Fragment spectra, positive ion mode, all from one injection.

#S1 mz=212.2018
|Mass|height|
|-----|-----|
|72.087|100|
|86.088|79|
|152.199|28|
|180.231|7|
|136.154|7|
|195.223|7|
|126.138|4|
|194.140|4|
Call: Best ion formula, uncertain: C13H26NO+. Some main peaks are unassigned, so the spectrum may be mixed. Retention 1613 s.

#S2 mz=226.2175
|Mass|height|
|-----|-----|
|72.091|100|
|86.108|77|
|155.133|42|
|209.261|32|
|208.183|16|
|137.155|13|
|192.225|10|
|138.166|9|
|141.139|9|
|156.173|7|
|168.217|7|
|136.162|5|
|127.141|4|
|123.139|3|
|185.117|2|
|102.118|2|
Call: Best ion formula, uncertain: C14H28NO+. A better scan would help confirm this. Some main peaks are unassigned, so the spectrum may be mixed. Retention 1615 s.

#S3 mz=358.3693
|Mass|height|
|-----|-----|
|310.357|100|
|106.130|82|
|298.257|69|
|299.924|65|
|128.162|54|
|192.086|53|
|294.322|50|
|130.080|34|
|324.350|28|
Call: Best ion formula, uncertain: C22H48NO2+. Retention 1616 s.

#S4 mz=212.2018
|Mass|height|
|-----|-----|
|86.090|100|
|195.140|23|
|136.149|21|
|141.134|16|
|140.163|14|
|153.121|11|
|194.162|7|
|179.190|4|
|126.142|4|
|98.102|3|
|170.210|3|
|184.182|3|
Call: Best ion formula, uncertain: C13H26NO+. A better scan would help confirm this. Some main peaks are unassigned, so the spectrum may be mixed. Retention 1621 s.

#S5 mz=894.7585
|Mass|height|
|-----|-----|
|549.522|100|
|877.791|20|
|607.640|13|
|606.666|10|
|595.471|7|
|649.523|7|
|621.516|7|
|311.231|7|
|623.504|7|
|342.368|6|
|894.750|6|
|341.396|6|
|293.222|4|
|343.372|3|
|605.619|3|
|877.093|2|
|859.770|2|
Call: Best ion formula, uncertain: C57H100NO6+. Retention 1621 s.

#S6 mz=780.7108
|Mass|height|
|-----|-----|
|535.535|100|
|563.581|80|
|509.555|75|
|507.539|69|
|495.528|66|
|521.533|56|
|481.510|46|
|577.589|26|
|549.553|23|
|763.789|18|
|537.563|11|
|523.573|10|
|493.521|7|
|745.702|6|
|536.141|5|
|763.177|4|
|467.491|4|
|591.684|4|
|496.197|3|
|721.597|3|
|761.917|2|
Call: Best ion formula, uncertain: C48H94NO6+. Retention 1622 s.

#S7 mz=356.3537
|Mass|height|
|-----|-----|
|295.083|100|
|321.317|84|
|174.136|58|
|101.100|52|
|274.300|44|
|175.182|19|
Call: The ion is C22H46NO2+. Retention 1623 s.

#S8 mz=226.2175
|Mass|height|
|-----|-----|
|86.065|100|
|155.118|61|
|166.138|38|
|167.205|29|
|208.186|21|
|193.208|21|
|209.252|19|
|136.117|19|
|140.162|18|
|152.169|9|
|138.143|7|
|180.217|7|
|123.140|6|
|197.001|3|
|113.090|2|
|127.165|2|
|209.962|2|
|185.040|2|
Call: Best ion formula, uncertain: C14H28NO+. A better scan would help confirm this. Some main peaks are unassigned, so the spectrum may be mixed. Retention 1625 s.

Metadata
Sample origin: Homo sapiens
Instrument: LTQ Orbitrap Velos
Preparation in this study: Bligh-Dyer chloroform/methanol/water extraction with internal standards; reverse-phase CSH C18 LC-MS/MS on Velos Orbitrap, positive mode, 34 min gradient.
Material: cells
Strain: HEK293T
Treatment: viral protein NSP6 plasmid
Time: 48 h
Study: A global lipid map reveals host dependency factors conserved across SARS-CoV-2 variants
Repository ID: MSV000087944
